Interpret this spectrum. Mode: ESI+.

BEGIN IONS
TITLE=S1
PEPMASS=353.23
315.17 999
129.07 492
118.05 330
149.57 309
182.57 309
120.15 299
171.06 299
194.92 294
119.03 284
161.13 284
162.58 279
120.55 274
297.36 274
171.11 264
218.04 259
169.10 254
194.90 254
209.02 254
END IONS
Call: Best ion formula, uncertain: C18H34NaO5+. The call may need more than this one scan. It comes off at 7.2 min.

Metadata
Organisms in the study include: Acropora yongei, Pocillopora damicornis, Bryopsis, Halimeda
Mass spectrometer: maXis
Method: maXis instrument
Project: coral-algae laboratory interaction experiments
Tags: coral, algae
